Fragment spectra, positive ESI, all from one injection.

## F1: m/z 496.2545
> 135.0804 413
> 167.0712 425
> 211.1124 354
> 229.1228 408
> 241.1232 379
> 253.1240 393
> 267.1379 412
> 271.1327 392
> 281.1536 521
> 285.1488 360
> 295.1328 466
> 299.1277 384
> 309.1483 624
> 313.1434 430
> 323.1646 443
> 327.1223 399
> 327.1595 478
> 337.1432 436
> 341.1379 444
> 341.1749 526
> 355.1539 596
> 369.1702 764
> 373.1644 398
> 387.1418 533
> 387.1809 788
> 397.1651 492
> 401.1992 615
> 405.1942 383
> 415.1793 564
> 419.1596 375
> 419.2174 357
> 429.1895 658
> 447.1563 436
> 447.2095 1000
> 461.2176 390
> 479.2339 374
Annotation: The ion is C25H38NO9+. tR 9.3 min.

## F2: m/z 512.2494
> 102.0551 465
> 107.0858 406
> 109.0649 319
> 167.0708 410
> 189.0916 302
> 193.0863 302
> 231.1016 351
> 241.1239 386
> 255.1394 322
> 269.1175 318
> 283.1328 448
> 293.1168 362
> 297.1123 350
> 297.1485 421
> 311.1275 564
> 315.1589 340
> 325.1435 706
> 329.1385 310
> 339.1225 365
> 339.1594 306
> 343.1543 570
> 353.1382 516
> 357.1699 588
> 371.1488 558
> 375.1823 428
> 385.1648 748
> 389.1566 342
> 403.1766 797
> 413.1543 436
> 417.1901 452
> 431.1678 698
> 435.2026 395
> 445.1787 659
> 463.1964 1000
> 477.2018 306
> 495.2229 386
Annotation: The ion is C25H38NO10+. tR 9.3 min.

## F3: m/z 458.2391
> 109.0648 237 [C7H9O+]
> 167.0705 243 [C9H11O3+]
> 215.1073 361 [C14H15O2+]
> 229.1227 441 [C15H17O2+]
> 231.1017 246 [C14H15O3+]
> 243.1018 312 [C15H15O3+]
> 243.1380 320 [C16H19O2+]
> 247.1325 237 [C15H19O3+]
> 257.1175 406
> 261.1118 263
> 271.1330 500
> 275.1281 443
> 285.1122 293
> 285.1483 263
> 289.1073 242
> 289.1439 529
> 299.1281 505
> 303.1230 349
> 303.1595 311
> 313.1435 261 [C19H21O4+]
> 317.1390 569
> 321.1705 235 [C18H25O5+]
> 331.1539 567 [C19H23O5+]
> 335.1491 255
> 345.1328 328 [C19H21O6+]
> 349.1271 251
> 349.1654 719 [C19H25O6+]
> 359.1490 458 [C20H23O6+ (loss of C2H13NO3)]
> 363.1825 367
> 367.1762 377 [C19H27O7+ (loss of C3H9NO2)]
> 377.1597 872 [C20H25O7+ (loss of C2H11NO2)]
> 381.1962 321
> 391.1746 611 [C21H27O7+ (loss of CH9NO2)]
> 409.1474 235
> 409.1892 1000
> 423.2005 325 [C22H31O8+ (loss of H2O + NH3)]
Annotation: Ion C22H36NO9+, likely [M+NH4]+ of C22H32O9; structure open. tR 9.3 min.

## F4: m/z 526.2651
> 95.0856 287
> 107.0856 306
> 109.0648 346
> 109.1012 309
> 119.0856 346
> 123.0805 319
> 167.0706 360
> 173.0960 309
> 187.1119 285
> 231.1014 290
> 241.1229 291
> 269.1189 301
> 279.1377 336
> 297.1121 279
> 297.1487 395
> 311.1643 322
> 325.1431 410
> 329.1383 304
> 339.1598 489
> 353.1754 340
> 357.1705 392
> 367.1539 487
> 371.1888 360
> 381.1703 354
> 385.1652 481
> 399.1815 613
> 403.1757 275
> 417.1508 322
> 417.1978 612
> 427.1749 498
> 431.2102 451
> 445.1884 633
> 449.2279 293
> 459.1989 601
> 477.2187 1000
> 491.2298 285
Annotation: Ion C26H40NO10+, likely [M+NH4]+ of C26H36O10; structure open. tR 9.4 min.

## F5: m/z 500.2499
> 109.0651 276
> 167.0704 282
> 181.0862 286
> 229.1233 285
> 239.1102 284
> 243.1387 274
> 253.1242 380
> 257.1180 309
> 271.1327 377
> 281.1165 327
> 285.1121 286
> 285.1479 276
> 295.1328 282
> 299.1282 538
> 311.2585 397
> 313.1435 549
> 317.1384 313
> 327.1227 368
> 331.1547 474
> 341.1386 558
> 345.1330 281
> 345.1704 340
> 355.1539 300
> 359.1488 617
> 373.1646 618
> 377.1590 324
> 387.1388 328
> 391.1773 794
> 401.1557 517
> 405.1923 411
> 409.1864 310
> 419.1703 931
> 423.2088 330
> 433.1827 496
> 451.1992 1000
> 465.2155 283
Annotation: Ion C24H38NO10+, likely [M+NH4]+ of C24H34O10; structure open. tR 9.4 min.

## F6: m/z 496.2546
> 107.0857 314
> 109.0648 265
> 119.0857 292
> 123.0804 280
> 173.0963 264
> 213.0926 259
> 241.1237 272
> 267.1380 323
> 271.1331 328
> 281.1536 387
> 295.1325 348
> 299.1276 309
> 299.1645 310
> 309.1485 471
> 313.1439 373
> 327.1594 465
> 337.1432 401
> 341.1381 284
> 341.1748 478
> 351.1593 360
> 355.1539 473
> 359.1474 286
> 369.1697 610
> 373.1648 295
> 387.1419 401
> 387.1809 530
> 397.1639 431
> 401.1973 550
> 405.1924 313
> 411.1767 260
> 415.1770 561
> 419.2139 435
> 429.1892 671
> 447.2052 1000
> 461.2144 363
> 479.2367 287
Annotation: Ion C25H38NO9+, likely [M+NH4]+ of C25H34O9; structure open. tR 9.4 min.

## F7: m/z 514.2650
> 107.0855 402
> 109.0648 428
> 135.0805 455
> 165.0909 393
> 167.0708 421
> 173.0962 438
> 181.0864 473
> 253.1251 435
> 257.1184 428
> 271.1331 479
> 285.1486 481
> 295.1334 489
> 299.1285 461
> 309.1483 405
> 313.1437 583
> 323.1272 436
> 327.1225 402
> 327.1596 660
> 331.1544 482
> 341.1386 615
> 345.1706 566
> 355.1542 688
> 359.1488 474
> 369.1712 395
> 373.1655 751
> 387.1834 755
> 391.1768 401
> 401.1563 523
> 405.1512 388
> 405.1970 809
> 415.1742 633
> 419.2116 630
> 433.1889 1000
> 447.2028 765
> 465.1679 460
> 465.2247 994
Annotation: The ion is C25H40NO10+. Another ion of the same compound would help confirm this. tR 9.4 min.

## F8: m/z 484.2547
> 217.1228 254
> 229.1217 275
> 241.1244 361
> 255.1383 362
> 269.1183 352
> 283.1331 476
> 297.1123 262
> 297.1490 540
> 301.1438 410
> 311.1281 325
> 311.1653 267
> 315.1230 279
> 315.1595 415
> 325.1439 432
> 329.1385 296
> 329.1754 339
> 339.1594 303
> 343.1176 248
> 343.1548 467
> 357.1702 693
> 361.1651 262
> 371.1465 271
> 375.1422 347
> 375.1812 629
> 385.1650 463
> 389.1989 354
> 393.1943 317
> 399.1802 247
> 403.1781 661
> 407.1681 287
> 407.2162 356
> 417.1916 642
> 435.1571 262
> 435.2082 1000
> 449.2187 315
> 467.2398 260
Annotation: Best ion formula, uncertain: C24H38NO9+. A better scan would help confirm this. tR 9.5 min.

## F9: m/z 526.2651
> 95.0857 317 [C7H11+]
> 107.0856 354 [C8H11+]
> 109.0650 415 [C7H9O+]
> 119.0857 353 [C9H11+]
> 123.0804 350 [C8H11O+]
> 135.0809 336 [C9H11O+]
> 163.0754 324 [C10H11O2+]
> 167.0710 356 [C9H11O3+]
> 173.0960 349 [C12H13O+]
> 177.0910 351 [C11H13O2+]
> 181.0858 327 [C10H13O3+]
> 265.1257 313
> 279.1377 349 [C19H19O2+]
> 283.1332 369 [C18H19O3+]
> 297.1490 428
> 307.1321 377
> 311.1277 361
> 311.1650 343
> 325.1435 444
> 339.1593 604
> 343.1548 309
> 357.1722 346
> 367.1529 468
> 371.1435 316
> 371.1897 402
> 381.1704 372 [C23H25O5+]
> 385.1659 582
> 399.1801 483 [C23H27O6+]
> 413.1528 315
> 417.1965 642
> 427.1697 402
> 431.2117 430
> 445.1866 729 [C24H29O8+ (loss of C2H11NO2)]
> 459.2020 672 [C25H31O8+ (loss of CH9NO2)]
> 477.2167 1000
> 491.2279 485 [C26H35O9+ (loss of H2O + NH3)]
Annotation: Ion C26H40NO10+, likely [M+NH4]+ of C26H36O10; structure open. A better scan would help confirm this. tR 9.5 min.

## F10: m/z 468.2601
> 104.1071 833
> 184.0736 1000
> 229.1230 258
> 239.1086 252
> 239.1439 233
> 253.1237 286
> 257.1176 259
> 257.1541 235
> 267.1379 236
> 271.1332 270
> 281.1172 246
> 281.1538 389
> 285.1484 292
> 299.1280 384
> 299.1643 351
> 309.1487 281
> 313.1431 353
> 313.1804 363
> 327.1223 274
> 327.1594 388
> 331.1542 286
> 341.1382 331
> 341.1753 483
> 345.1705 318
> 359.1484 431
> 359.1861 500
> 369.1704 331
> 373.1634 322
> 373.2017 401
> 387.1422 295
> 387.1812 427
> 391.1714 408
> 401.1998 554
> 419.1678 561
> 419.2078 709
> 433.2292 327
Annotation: Low-mass fragments fit 104.1071 C5H14NO+. tR 9.5 min.

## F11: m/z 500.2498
> 89.0599 1000 [C4H9O2+]
> 93.0700 230 [C7H9+]
> 107.0856 265 [C8H11+]
> 119.0857 255 [C9H11+]
> 129.0548 253 [C6H9O3+]
> 133.0861 484 [C6H13O3+]
> 155.0708 234 [C8H11O3+]
> 167.0709 248 [C9H11O3+]
> 181.0866 245 [C10H13O3+]
> 229.1234 235 [C15H17O2+]
> 239.1094 269
> 243.1387 331 [C16H19O2+]
> 253.1238 306
> 257.1173 261 [C16H17O3+]
> 265.1016 317 [C21H13+]
> 271.1331 312 [C17H19O3+]
> 281.1174 289
> 285.1127 264
> 285.1488 277
> 299.1281 429
> 313.1436 452
> 327.1229 302
> 327.1594 231
> 331.1542 438
> 341.1385 417
> 345.1704 333
> 359.1493 479
> 359.2588 234 [C23H35O3+]
> 373.1648 497 [C21H25O6+]
> 387.1440 241 [C21H23O7+]
> 391.1758 507 [C21H27O7+]
> 401.1551 254
> 405.1920 347 [C22H29O7+ (loss of C2H9NO3)]
> 419.1688 590
> 423.2062 245
> 451.1974 708 [C23H31O9+ (loss of CH7NO)]
Annotation: Ion C24H38NO10+, likely [M+NH4]+ of C24H34O10; structure open. A better scan would help confirm this. tR 9.5 min.

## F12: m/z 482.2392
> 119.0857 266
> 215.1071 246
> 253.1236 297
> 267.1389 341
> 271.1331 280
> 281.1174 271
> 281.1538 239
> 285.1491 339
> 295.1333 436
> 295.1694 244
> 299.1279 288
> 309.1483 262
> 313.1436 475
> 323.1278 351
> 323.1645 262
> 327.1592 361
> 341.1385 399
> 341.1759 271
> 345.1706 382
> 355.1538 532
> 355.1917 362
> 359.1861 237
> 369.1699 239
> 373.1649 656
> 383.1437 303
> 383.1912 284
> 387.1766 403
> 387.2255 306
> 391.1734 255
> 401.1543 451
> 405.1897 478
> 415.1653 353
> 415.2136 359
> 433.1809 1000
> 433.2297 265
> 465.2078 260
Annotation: Low-mass fragments fit 119.0857 C9H11+. tR 9.5 min.

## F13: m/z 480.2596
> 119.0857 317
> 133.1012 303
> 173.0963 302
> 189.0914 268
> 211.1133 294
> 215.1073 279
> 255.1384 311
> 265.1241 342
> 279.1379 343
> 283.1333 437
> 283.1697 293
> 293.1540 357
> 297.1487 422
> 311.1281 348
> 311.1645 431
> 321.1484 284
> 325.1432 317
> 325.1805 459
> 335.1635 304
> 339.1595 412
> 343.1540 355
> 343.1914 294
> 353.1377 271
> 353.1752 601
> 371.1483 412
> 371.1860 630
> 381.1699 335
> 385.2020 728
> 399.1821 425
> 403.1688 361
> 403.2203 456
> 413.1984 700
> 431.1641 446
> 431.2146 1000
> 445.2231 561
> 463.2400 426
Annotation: The ion is C25H38NO8+. tR 9.5 min.

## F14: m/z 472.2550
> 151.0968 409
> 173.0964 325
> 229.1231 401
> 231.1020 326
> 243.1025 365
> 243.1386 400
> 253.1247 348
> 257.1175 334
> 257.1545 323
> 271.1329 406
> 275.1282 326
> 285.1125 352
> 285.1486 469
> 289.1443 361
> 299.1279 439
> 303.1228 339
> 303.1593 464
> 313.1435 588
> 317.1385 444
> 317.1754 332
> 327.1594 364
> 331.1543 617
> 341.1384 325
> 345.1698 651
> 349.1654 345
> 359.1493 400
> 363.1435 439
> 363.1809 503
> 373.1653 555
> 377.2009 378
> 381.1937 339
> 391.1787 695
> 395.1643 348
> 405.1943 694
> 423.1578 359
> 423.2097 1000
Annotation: The ion is C23H38NO9+. tR 9.5 min.

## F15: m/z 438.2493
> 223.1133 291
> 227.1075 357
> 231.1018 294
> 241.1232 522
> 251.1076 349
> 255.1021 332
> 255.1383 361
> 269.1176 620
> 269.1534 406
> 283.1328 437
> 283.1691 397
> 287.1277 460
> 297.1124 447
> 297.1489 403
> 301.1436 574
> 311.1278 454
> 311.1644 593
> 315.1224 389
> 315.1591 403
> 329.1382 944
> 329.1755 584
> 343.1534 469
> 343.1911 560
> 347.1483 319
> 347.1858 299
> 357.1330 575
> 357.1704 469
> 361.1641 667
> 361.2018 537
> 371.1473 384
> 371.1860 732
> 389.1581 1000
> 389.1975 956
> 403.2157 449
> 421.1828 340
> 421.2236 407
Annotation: Ion C23H36NO7+, likely [M+NH4]+ of C23H32O7; structure open. tR 9.5 min.

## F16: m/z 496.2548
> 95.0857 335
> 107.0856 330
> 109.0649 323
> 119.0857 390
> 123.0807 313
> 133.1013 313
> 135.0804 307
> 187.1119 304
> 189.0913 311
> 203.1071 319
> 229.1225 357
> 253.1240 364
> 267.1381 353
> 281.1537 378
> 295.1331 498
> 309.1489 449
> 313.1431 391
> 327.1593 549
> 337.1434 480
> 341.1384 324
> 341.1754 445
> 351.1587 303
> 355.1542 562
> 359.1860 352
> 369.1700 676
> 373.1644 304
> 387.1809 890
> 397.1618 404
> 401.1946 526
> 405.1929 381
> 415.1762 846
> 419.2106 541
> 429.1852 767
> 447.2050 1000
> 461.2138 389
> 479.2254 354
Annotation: The ion is C25H38NO9+. tR 9.5 min.

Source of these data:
Source given for the study: Ocean Environmental Samples
Instrument: Q Exactive
Method: Q Exactive LC-MS
Project: 220420 PlumesBlooms EnvMetabOrbi
MassIVE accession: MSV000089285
